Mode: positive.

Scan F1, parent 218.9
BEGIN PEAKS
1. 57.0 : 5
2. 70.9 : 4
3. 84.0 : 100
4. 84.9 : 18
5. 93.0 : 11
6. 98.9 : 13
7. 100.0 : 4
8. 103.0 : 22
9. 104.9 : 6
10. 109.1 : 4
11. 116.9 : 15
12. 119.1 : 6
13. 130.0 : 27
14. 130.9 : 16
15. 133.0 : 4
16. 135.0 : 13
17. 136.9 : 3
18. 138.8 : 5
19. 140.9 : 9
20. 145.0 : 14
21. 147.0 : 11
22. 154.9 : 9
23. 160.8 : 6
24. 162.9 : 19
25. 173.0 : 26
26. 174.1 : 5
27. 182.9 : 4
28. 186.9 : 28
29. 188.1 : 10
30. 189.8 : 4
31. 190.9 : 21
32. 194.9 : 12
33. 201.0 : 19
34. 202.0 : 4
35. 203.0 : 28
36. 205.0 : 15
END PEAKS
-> Reads as inorganic or metal-containing ion. Elutes at 256 s.

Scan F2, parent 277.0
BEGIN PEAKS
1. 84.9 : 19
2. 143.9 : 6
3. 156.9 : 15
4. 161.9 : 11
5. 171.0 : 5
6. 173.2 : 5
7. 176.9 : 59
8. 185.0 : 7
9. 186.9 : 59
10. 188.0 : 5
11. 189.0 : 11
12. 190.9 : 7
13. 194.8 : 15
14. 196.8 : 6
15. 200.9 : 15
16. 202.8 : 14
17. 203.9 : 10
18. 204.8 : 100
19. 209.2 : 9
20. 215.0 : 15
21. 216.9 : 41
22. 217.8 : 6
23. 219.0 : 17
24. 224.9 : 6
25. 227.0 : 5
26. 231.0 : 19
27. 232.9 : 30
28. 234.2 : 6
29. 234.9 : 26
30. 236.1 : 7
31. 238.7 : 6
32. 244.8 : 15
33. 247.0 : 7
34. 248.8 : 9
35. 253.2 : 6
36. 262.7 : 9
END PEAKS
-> Reads as inorganic or metal-containing ion. Elutes at 257 s.

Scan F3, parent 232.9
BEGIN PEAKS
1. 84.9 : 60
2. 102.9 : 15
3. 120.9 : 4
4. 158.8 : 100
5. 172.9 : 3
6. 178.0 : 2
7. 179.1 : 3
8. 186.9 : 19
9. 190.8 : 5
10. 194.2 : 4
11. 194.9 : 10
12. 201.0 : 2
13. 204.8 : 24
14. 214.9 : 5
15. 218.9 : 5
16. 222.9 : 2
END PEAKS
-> Reads as inorganic or metal-containing ion. Elutes at 258 s.

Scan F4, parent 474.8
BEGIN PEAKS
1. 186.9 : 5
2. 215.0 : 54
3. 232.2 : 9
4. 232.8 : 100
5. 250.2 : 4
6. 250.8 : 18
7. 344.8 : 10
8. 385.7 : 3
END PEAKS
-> Reads as inorganic or metal-containing ion. Elutes at 258 s.

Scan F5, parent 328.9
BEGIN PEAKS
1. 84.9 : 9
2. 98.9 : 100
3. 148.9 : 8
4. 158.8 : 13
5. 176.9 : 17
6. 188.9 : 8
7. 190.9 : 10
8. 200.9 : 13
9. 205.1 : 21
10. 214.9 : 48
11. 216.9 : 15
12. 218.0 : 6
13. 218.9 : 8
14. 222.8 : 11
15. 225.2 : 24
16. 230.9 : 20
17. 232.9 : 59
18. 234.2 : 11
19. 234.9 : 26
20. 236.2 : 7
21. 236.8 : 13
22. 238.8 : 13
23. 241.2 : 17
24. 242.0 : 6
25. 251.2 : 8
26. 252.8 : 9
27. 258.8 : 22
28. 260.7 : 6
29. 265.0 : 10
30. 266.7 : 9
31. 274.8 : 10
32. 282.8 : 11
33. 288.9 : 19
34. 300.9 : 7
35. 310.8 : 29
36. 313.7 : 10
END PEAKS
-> Reads as inorganic or metal-containing ion. Elutes at 259 s.

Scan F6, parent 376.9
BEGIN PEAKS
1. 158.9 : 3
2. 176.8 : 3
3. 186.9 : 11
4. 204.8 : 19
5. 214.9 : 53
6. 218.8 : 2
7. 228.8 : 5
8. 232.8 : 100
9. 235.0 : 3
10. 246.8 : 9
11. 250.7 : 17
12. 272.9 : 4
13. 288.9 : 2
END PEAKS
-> Reads as inorganic or metal-containing ion. Elutes at 259 s.

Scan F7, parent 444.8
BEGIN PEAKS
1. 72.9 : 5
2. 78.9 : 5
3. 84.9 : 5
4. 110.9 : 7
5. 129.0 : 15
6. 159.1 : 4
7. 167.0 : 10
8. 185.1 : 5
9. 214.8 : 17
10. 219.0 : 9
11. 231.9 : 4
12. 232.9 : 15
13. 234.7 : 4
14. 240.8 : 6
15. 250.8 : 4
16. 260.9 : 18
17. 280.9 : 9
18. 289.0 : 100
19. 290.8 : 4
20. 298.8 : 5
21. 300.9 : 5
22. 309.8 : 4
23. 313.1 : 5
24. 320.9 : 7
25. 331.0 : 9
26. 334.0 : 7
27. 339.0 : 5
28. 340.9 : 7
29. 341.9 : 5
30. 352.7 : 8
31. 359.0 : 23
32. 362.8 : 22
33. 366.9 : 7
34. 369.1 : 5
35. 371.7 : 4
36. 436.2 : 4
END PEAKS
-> Reads as inorganic or metal-containing ion. Elutes at 259 s.

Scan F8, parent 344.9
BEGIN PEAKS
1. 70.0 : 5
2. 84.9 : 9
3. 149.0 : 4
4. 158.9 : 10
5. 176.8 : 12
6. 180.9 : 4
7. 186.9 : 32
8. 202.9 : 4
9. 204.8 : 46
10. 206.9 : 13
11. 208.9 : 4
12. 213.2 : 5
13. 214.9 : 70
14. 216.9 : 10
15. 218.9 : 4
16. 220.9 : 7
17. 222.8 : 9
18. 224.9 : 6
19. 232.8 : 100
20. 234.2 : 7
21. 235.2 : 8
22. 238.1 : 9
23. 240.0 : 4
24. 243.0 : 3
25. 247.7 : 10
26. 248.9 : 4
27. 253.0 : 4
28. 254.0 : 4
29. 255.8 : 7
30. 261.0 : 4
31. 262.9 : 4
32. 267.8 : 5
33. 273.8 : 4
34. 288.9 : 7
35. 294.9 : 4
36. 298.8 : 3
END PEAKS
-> Reads as inorganic or metal-containing ion. Elutes at 260 s.

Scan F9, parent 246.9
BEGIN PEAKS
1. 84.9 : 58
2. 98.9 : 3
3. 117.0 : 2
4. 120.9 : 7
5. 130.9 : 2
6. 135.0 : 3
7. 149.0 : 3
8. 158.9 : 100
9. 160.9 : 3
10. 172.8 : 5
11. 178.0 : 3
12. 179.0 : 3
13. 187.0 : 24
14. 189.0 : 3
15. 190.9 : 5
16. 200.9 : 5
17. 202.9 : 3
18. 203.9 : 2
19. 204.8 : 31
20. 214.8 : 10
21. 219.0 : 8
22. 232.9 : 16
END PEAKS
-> Reads as inorganic or metal-containing ion. Elutes at 261 s.

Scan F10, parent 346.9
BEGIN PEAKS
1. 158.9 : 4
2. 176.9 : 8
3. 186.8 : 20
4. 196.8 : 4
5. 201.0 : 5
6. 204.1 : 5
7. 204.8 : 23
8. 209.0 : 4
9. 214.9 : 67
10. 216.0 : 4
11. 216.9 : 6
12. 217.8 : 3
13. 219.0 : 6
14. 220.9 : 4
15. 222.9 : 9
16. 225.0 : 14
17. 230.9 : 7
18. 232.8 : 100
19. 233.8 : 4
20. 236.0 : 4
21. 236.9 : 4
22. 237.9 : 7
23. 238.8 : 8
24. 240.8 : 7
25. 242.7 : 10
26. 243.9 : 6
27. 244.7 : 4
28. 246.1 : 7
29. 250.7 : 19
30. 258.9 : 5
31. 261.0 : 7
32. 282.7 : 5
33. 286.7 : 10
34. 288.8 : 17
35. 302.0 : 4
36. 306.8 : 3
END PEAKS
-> Reads as inorganic or metal-containing ion. Elutes at 261 s.

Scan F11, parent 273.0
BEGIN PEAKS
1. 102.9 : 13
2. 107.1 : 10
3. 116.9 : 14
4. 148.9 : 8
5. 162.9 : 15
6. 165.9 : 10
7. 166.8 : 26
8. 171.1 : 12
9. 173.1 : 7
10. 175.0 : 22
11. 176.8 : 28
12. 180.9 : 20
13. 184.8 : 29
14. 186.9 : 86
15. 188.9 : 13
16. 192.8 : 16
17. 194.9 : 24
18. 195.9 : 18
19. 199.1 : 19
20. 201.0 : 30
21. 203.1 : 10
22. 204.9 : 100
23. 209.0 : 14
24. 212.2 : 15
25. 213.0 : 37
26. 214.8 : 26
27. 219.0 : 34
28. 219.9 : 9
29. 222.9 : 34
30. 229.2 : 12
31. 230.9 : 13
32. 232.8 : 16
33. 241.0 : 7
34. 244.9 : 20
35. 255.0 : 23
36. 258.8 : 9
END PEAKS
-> Reads as inorganic or metal-containing ion. Elutes at 261 s.

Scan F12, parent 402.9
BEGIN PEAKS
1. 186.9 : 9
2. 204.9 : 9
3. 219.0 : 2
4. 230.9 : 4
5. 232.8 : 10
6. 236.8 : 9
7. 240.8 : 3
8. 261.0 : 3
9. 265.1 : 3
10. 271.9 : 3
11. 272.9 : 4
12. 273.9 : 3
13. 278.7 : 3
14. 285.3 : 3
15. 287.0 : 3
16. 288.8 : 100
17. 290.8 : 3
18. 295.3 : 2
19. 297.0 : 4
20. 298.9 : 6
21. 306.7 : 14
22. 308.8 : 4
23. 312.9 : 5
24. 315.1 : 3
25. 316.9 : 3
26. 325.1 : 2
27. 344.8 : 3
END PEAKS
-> Reads as inorganic or metal-containing ion. Elutes at 262 s.

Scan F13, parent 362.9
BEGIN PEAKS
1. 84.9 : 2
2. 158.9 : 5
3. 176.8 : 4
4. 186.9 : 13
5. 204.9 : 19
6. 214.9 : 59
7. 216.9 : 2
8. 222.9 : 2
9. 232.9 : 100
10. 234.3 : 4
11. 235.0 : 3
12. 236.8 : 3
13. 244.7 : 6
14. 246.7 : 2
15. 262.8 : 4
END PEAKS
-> Reads as inorganic or metal-containing ion. Elutes at 263 s.

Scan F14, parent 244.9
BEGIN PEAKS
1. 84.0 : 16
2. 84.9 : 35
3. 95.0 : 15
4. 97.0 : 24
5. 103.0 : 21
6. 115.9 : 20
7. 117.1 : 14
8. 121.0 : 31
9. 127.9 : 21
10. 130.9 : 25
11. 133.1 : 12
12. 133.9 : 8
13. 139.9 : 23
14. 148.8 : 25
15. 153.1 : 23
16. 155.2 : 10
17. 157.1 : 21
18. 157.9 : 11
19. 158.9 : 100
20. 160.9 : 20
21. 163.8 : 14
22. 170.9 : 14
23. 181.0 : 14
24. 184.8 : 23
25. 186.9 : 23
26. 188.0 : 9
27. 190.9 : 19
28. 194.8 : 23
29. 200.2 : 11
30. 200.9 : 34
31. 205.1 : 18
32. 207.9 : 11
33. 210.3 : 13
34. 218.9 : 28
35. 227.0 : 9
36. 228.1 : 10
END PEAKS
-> Reads as inorganic or metal-containing ion. Elutes at 263 s.

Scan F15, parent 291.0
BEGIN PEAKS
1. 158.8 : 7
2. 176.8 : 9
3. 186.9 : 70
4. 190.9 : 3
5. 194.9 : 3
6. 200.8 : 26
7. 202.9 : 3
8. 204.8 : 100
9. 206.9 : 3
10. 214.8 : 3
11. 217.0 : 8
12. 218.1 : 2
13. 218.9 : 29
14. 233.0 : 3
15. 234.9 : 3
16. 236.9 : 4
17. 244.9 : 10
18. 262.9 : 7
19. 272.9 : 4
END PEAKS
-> Reads as inorganic or metal-containing ion. Elutes at 264 s.

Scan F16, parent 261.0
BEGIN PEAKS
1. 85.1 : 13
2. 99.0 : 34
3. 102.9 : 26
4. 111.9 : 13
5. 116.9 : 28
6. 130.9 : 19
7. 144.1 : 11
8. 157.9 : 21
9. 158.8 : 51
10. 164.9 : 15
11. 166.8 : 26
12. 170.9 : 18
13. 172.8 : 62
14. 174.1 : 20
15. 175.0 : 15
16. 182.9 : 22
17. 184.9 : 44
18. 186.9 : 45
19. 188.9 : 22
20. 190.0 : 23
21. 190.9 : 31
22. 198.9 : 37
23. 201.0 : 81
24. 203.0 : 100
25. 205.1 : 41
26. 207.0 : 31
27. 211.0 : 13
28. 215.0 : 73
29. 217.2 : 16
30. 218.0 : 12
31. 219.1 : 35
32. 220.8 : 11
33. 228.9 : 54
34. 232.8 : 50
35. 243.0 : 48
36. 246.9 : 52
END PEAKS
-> Reads as inorganic or metal-containing ion. Elutes at 264 s.

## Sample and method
Source given for the study: grassland soil
Instrument: Orbitrap Fusion
Preparation in this study: Soil extracted with water; analysed by LC-MS on an Orbitrap Fusion.
Study design: Water extract of grassland soil from a prairie biological station was analysed by LC-MS as a tutorial dataset.
Method: Orbitrap Fusion
Setting: prairie grassland
Extract: water
Material: soil
Data set: Konza Prairie soil LCMS analysis
Keywords: soil, metals, grassland
